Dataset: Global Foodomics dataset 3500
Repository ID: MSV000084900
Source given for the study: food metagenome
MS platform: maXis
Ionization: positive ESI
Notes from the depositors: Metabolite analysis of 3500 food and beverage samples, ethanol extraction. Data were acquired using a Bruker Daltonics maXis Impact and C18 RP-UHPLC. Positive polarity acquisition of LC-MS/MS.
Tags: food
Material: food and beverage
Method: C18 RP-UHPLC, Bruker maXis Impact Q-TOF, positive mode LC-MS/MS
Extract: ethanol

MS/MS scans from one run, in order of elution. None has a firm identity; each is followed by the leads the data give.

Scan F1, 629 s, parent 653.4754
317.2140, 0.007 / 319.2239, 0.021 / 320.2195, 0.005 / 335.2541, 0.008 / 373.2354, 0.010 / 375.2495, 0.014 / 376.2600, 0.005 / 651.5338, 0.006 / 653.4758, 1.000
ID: Tentative composition C39H66NaO6+.
Annotated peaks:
- 319.2239 = C18H32NaO3+
- 373.2354 = C21H34NaO4+
- 375.2495 = C21H36NaO4+
- 376.2600 = C23H36O4+•
- 653.4758 = precursor

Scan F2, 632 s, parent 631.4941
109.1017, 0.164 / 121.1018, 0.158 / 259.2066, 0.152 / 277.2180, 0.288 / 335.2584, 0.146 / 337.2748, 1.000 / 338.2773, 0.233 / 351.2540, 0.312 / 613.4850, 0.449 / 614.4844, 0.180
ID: Tentative composition C39H67O6+.
Annotated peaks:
- 109.1017 = C8H13+
- 121.1018 = C9H13+
- 259.2066 = C18H27O+
- 335.2584 = C21H35O3+
- 337.2748 = C21H37O3+
- 351.2540 = C21H35O4+
- 613.4850 = C39H65O5+ loss of H2O

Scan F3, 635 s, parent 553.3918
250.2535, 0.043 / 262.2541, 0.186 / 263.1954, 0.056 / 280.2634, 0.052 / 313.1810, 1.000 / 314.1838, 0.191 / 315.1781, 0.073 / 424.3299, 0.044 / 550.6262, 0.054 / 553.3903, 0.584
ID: Tentative composition C30H58NaO5S+.
Chance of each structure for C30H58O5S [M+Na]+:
- Didodecyl 3,3'-sulphinylbispropionate, CCCCCCCCCCCCOC(=O)CC[S+]([O-])CCC(=O)OCCCCCCCCCCCC, p=0.37
- other, p=0.63
Annotated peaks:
- 313.1810 = C15H30NaO3S+
- 553.3903 = precursor

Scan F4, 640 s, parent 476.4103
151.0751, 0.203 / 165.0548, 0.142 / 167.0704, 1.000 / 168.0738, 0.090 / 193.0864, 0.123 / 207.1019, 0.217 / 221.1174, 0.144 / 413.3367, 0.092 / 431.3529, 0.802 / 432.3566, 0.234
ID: Neutral losses: C2H7N to 431.3529. Tentative formulas, best first: C30H54NO3+ (score 0.78, explains 66%). Top candidate: [M+H]+ of C30H53NO3. Assuming C30H54NO3+: assigned ions: 431.3529 C28H47O3+, 221.1174 C13H17O3+, 207.1019 C12H15O3+, 193.0864 C11H13O3+, 167.0704 C9H11O3+, 165.0548 C9H9O3+, 151.0751 C9H11O2+. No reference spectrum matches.

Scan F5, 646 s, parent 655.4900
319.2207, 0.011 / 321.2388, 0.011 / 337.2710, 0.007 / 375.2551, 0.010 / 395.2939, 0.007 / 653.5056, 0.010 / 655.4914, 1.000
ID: Tentative composition C39H68NaO6+. This scan alone may not settle the call.

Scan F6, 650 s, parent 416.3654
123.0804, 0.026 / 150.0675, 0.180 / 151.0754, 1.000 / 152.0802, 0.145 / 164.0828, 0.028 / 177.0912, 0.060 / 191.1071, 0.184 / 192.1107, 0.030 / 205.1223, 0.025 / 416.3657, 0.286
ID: Tentative formulas, best first: C24H51NO2P+ (score 0.11, explains 78%). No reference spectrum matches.

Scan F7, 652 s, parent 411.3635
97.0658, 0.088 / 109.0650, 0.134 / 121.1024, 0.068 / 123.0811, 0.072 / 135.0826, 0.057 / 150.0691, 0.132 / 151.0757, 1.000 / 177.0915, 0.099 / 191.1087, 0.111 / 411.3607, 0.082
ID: Low-mass fragments fit 151.0757 C9H11O2+, 123.0811 C8H11O+, 109.0650 C7H9O+. Formula: undetermined. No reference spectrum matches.

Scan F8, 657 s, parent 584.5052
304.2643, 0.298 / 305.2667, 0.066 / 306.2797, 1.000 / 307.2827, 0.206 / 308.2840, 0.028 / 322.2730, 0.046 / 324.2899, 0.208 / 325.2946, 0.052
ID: Likely formula C38H65NO3 ([M+H]+, ion C38H66NO3+). Class: Fatty Acyls.
Chance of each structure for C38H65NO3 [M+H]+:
- CCC=CCC=CCC=CCCCCCCCC(=O)NCCOC(=O)CCCCCCCC=CCC=CCCCCC (in silico), p=0.11
- other, p=0.89
Annotated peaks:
- 304.2643 = C20H34NO+
- 306.2797 = C20H36NO+
- 322.2730 = C20H36NO2+
- 324.2899 = C20H38NO2+

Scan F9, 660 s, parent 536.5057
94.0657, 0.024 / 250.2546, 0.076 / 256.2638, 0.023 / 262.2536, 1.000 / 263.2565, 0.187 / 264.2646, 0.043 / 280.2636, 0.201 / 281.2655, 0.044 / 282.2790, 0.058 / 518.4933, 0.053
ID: Tentatively the lipid Cer 34:2;O2 (C34H65NO3, [M+H]+).
Annotated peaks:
- 262.2536 = C18H32N+
- 280.2636 = C18H34NO+
- 282.2790 = C18H36NO+
- 518.4933 = C34H64NO2+ loss of H2O

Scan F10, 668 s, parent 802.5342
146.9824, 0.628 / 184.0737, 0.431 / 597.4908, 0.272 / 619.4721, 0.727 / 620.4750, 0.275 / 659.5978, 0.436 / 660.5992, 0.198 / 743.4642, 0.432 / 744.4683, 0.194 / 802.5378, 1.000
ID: Likely formula C44H78NO8P ([M+Na]+, ion C44H78NNaO8P+). This scan alone may not settle the call.
Annotated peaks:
- 146.9824 = C2H5NaO4P+
- 597.4908 = C42H63NO+•
- 743.4642 = C41H69NaO8P+ loss of C3H9N
- 802.5378 = precursor

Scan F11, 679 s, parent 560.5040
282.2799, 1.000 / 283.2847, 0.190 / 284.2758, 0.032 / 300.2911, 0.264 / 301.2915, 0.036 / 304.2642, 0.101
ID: Tentative composition C36H66NO3+.
Chance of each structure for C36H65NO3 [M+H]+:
- CCC=CCC=CCC=CCCCCCCCC(=O)OCCNC(=O)CCCCCCCCCCCCCCC (in silico), p=0.12
- other, p=0.88
Annotated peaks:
- 282.2799 = C18H36NO+
- 304.2642 = C20H34NO+

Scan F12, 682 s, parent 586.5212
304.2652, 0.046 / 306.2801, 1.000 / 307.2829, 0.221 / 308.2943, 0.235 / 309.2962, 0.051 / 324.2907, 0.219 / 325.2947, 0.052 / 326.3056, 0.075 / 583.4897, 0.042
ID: Likely formula C38H67NO3 ([M+H]+, ion C38H68NO3+). Class: Fatty Acyls.
Chance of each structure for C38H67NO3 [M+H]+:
- CCCCCC=CCC=CCCCCCCCC(=O)NCCOC(=O)CCCCCCCC=CCC=CCCCCC (in silico), p=0.17
- CCCCCC=CCC=CCCCCCCCC(=O)N(CCO)C(=O)CCCCCCCC=CCC=CCCCCC, p=0.14
- other, p=0.69
Annotated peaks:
- 306.2801 = C20H36NO+
- 308.2943 = C20H38NO+
- 324.2907 = C20H38NO2+
- 326.3056 = C20H40NO2+

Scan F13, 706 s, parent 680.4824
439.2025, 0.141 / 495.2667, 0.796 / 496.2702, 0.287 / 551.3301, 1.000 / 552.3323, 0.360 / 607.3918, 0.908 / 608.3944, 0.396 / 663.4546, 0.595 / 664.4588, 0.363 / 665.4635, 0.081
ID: Likely Tris(2,4-di-tert-butylphenyl)phosphate, CC(C)(C)c1ccc(OP(=O)(Oc2ccc(C(C)(C)C)cc2C(C)(C)C)Oc2ccc(C(C)(C)C)cc2C(C)(C)C)c(C(C)(C)C)c1 (C42H63O4P, [M+NH4]+). Class: Organic phosphoric acids and derivatives.
Chance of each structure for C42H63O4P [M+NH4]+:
- Tris(2,4-di-tert-butylphenyl)phosphate, CC(C)(C)c1ccc(OP(=O)(Oc2ccc(C(C)(C)C)cc2C(C)(C)C)Oc2ccc(C(C)(C)C)cc2C(C)(C)C)c(C(C)(C)C)c1, p=0.83
- other, p=0.17
Annotated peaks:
- 439.2025 = C26H32O4P+
- 495.2667 = C30H40O4P+
- 551.3301 = C34H48O4P+
- 607.3918 = C38H56O4P+ loss of C4H11N
- 663.4546 = C42H64O4P+ loss of NH3

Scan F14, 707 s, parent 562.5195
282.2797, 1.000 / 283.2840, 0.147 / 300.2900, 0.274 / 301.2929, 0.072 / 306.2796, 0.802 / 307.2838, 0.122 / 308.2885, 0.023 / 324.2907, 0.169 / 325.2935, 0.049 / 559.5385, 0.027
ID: Likely formula C36H67NO3 ([M+H]+, ion C36H68NO3+). Class: Fatty Acyls.
Chance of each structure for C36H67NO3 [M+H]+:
- N-hexadecanoyl-N-(2-hydroxyethyl)octadeca-9,12-dienamide, CCCCCC=CCC=CCCCCCCCC(=O)N(CCO)C(=O)CCCCCCCCCCCCCCC, p=0.21
- 2-(hexadecanoylamino)ethyl (9Z,12Z)-octadeca-9,12-dienoate, CCCCCC=CCC=CCCCCCCCC(=O)OCCNC(=O)CCCCCCCCCCCCCCC, p=0.16
- other, p=0.63
Annotated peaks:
- 282.2797 = C18H36NO+
- 300.2900 = C18H38NO2+
- 306.2796 = C20H36NO+
- 324.2907 = C20H38NO2+

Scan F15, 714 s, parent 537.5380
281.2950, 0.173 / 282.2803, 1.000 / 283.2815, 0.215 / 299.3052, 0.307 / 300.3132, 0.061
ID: Composition C34H69N2O2+; not identified further.

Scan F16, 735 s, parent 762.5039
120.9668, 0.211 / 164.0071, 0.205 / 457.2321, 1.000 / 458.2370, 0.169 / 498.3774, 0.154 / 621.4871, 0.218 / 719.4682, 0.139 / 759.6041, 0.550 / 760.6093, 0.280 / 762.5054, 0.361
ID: Tentative composition C41H74NNaO8P+. Class: Glycerophospholipids. This scan alone may not settle the call.
Annotated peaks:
- 164.0071 = C6H5NaO4+•
- 457.2321 = C21H39NaO7P+
- 762.5054 = precursor

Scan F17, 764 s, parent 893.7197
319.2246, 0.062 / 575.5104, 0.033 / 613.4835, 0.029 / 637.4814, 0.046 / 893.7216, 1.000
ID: Tentative composition C55H98NaO7+.
Annotated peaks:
- 319.2246 = C18H32NaO3+
- 613.4835 = C39H65O5+
- 637.4814 = C39H66NaO5+
- 893.7216 = precursor

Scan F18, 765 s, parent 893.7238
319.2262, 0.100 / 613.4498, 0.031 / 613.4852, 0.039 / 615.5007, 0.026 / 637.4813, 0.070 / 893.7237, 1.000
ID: Tentative composition C55H98NaO7+.
Annotated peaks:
- 319.2262 = C20H31O3+
- 613.4852 = C39H65O5+
- 615.5007 = C39H67O5+
- 637.4813 = C39H66NaO5+
- 893.7237 = precursor

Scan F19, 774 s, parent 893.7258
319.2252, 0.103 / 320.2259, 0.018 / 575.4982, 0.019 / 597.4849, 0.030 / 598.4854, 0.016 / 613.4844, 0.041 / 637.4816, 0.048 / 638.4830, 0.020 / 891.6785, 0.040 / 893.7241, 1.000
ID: Tentative composition C55H98NaO7+.
Annotated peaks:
- 319.2252 = C18H32NaO3+
- 597.4849 = C37H66NaO4+
- 613.4844 = C39H65O5+
- 637.4816 = C39H66NaO5+
- 893.7241 = precursor

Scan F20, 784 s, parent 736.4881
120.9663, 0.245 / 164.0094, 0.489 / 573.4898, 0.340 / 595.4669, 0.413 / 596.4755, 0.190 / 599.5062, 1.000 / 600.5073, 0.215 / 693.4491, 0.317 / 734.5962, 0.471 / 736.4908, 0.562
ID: Composition C39H72NNaO8P+; not identified further.

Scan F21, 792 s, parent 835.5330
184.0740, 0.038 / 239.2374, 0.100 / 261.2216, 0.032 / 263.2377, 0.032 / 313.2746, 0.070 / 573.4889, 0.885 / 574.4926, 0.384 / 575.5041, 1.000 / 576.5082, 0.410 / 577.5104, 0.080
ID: Tentatively the lipid PI 34:2 (C43H79O13P, [M+H]+).
Annotated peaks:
- 239.2374 = C16H31O+
- 313.2746 = C19H37O3+
- 573.4889 = C37H65O4+
- 575.5041 = C37H67O4+

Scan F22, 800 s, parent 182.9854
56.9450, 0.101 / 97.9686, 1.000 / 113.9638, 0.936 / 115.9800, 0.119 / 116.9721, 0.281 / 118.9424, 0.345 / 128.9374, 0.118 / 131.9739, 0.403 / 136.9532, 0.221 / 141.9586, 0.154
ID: Reads as inorganic or metal-containing ion.
